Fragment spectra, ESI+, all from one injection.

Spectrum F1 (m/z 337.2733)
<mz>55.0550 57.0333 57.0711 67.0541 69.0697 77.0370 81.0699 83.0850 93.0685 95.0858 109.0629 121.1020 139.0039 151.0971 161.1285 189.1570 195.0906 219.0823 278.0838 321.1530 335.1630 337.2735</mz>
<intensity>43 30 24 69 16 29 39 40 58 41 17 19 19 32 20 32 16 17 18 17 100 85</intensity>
<ion>"C4H7+" "C3H5O+" "C4H9+" "C5H7+" "C5H9+" "" "C6H9+" "C6H11+" "C7H9+" "C7H11+" "" "C9H13+" "" "" "" "" "" "" "" "" "" "C21H37O3+ precursor"</ion>
Interpretation: Composition C21H37O3+; not identified further. Confidence 0.98.

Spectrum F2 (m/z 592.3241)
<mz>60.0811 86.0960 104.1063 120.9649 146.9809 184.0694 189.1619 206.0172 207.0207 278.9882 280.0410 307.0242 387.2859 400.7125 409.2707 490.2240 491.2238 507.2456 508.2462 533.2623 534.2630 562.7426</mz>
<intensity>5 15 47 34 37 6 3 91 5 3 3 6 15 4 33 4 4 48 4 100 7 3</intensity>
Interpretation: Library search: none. No confident formula. By mass alone: 104.1063 C5H14NO+, 86.0960 C5H12N+.

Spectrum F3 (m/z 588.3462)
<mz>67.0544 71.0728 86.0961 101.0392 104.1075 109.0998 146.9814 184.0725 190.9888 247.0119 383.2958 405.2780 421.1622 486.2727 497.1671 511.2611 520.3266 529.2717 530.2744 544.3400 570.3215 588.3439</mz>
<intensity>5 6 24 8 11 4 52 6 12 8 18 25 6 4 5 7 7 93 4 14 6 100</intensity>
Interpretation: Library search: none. No confident formula. Mass differences fit C3H9N to 529.2717. By mass alone: 104.1075 C5H14NO+, 101.0392 C8H5+, 86.0961 C5H12N+, 67.0544 C5H7+.

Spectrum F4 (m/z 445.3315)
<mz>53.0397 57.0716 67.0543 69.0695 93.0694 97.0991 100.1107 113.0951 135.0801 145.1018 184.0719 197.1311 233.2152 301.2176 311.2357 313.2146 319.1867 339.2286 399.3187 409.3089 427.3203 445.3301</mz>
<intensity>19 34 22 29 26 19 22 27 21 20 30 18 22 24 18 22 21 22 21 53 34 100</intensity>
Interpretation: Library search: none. No confident formula. Mass differences fit H2O to 427.3203, 2 H2O to 409.3089. By mass alone: 145.1018 C11H13+, 100.1107 C6H14N+, 93.0694 C7H9+, 69.0695 C5H9+, 67.0543 C5H7+, 53.0397 C4H5+.

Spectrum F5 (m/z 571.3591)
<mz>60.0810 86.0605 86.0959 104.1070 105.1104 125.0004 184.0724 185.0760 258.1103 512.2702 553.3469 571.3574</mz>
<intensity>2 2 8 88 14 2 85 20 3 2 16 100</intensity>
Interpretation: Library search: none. No confident formula. Mass differences fit H2O to 553.3469. By mass alone: 104.1070 C5H14NO+, 86.0959 C5H12N+.

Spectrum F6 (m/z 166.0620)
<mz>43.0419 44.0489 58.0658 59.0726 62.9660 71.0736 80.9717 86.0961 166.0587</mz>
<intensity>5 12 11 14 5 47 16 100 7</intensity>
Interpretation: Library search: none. Candidate ion formulas, none certain: C5H13NO3P+ (score 0.46, explains 83%). Mass differences fit HPO3 to 86.0961. By mass alone: 86.0961 C5H12N+, 58.0658 C3H8N+, 44.0489 C2H6N+.

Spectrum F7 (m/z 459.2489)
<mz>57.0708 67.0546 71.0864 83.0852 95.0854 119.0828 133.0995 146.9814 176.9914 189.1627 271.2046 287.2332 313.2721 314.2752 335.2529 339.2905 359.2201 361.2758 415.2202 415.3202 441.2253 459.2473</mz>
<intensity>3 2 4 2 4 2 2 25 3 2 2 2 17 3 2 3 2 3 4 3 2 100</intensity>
<ion>"C4H9+" "C5H7+" "C5H11+" "C6H11+" "C7H11+" "" "" "C2H5NaO4P+" "C3H7NaO5P+" "C14H21+" "" "C18H32NaO+ loss of C3H9O6P" "C19H37O3+ loss of C2H4NaO4P" "" "C19H36NaO3+ loss of C2H5O4P" "" "" "" "" "" "" "C21H41NaO7P+ precursor"</ion>
Interpretation: Best ion formula, uncertain: C21H41NaO7P+. Confidence 0.54.

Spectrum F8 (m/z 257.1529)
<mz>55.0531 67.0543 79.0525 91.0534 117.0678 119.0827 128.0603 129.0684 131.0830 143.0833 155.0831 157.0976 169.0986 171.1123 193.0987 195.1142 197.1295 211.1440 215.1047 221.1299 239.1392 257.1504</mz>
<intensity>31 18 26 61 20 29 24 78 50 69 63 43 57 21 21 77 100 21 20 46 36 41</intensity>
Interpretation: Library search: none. No confident formula. Mass differences fit C3H6 to 215.1047. By mass alone: 67.0543 C5H7+, 55.0531 C4H7+.

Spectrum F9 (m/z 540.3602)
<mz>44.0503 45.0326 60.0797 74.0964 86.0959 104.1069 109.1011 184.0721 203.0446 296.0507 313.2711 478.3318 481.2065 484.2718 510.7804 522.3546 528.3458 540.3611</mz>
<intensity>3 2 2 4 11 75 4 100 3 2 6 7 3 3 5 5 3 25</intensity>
<ion>"" "" "" "C4H12N+" "C5H12N+" "C5H14NO+" "C8H13+" "C5H15NO4P+" "" "" "C19H37O3+" "C24H49NO6P+ loss of C2H6O2" "" "" "" "C26H53NO7P+ loss of H2O" "" "C26H55NO8P+ precursor"</ion>
Interpretation: C26H55NO8P+; most likely C26H54NO8P as [M+H]+. No structure assigned. Likely class: Glycerophospholipids. Confidence 0.90.

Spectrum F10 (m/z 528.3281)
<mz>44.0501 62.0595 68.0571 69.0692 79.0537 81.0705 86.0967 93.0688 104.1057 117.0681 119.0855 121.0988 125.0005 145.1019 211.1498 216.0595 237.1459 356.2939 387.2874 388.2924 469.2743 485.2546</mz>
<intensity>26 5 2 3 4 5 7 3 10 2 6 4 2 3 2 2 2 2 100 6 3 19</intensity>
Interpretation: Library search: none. No confident formula. By mass alone: 119.0855 C9H11+, 104.1057 C5H14NO+, 86.0967 C5H12N+, 44.0501 C2H6N+.

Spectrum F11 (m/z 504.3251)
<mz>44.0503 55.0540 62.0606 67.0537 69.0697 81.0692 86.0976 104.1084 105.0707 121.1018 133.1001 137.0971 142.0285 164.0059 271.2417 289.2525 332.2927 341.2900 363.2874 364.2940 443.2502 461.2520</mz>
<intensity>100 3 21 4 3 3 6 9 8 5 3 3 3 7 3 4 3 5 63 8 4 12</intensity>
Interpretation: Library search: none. No confident formula. By mass alone: 105.0707 C8H9+, 62.0606 C2H8NO+, 44.0503 C2H6N+.

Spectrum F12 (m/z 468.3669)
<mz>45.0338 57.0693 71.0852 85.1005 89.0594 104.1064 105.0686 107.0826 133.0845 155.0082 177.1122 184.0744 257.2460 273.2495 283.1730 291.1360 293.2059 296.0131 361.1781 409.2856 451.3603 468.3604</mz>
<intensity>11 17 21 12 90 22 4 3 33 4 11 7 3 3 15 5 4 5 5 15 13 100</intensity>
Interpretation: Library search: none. No confident formula. By mass alone: 104.1064 C5H14NO+, 89.0594 C4H9O2+, 85.1005 C6H13+, 71.0852 C5H11+, 57.0693 C4H9+, 45.0338 C2H5O+.

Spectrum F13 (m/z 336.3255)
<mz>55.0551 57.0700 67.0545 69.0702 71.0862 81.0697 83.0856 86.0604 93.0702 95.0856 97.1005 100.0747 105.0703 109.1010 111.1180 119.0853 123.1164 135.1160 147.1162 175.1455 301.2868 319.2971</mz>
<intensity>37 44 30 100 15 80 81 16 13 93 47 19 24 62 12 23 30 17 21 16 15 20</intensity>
<ion>"C4H7+" "C4H9+" "C5H7+" "C5H9+" "C5H11+" "C6H9+" "C6H11+" "C4H8NO+" "C7H9+" "C7H11+" "C7H13+" "C5H10NO+" "C8H9+" "C8H13+" "" "C9H11+" "C9H15+" "C10H15+" "C11H15+ loss of C11H27NO" "" "C22H37+ loss of H2O + NH3" "C22H39O+ loss of NH3"</ion>
Interpretation: Tentatively the lipid FA 22:2 amide (C22H41NO, [M+H]+). Confidence 0.60.

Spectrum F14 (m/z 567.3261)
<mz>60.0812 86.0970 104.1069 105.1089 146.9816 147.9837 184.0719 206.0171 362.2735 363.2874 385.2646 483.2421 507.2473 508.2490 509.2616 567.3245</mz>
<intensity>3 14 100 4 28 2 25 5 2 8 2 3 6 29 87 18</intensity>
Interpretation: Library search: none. No confident formula. By mass alone: 104.1069 C5H14NO+, 86.0970 C5H12N+.

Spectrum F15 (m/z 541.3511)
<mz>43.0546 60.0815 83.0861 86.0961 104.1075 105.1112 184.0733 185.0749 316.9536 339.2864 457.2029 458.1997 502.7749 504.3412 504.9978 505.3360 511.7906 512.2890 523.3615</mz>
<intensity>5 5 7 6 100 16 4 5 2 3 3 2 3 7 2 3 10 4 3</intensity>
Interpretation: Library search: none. No confident formula. By mass alone: 104.1075 C5H14NO+, 86.0961 C5H12N+, 83.0861 C6H11+, 60.0815 C3H10N+, 43.0546 C3H7+.

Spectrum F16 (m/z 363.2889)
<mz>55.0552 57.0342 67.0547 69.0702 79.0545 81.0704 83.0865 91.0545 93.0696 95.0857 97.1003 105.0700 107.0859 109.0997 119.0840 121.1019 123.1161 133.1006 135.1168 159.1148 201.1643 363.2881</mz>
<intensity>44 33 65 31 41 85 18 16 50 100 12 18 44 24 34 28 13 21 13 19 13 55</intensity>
<ion>"C4H7+" "C3H5O+" "C5H7+" "C5H9+" "C6H7+" "C6H9+" "C6H11+" "C7H7+" "C7H9+" "C7H11+" "C7H13+" "C8H9+" "C8H11+" "C8H13+" "C9H11+" "C9H13+" "C9H15+" "C10H13+" "C10H15+" "" "C15H21+ loss of C8H18O3" "C23H39O3+ precursor"</ion>
Interpretation: C23H39O3+; most likely C23H40O4 as [M+H-H2O]+. No structure assigned. Confidence 0.74.

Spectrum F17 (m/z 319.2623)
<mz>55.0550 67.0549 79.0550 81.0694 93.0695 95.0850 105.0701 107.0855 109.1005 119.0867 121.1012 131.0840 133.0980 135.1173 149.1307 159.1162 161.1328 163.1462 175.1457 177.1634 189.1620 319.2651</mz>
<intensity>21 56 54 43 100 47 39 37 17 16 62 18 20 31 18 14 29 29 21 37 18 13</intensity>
<ion>"C4H7+" "C5H7+" "C6H7+" "C6H9+" "C7H9+" "C7H11+" "C8H9+" "C8H11+" "C8H13+" "" "C9H13+ loss of C12H22O2" "C10H11+ loss of C11H24O2" "" "C10H15+ loss of C11H20O2" "" "C12H15+ loss of C9H20O2" "C12H17+ loss of C9H18O2" "" "" "C13H21+ loss of C8H14O2" "C14H21+ loss of C7H14O2" "C21H35O2+ precursor"</ion>
Interpretation: Tentatively the lipid FA 20:3;O methyl ester (C21H36O3, [M+H-H2O]+). Confidence 0.70.

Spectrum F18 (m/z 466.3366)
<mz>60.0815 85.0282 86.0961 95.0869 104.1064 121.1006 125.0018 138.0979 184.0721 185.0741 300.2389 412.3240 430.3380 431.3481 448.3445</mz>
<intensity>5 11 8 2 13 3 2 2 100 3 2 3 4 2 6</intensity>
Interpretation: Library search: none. No confident formula. By mass alone: 104.1064 C5H14NO+, 86.0961 C5H12N+, 85.0282 C4H5O2+.

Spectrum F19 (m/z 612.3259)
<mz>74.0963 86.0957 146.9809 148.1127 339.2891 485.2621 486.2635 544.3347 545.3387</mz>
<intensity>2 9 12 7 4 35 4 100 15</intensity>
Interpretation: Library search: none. No confident formula. By mass alone: 148.1127 C10H14N+, 86.0957 C5H12N+.

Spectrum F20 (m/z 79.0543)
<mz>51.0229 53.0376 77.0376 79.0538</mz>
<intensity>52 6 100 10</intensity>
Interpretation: Best ion formula, uncertain: C6H7+.

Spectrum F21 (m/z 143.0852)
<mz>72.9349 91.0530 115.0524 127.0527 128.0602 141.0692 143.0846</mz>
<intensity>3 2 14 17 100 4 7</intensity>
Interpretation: Best ion formula, uncertain: C11H11+. The call may need more than this one scan. Much of the strong signal is not assigned to this ion.

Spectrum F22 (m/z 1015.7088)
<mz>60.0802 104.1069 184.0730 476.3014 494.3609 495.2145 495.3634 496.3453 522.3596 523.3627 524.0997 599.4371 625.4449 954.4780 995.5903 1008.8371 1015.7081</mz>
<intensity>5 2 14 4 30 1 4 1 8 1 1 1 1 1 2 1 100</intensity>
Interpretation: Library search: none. No confident formula. By mass alone: 104.1069 C5H14NO+, 60.0802 C3H10N+.

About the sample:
Organism or sample type: Homo sapiens
Acquired on: 6545 Q-TOF LC/MS
Title: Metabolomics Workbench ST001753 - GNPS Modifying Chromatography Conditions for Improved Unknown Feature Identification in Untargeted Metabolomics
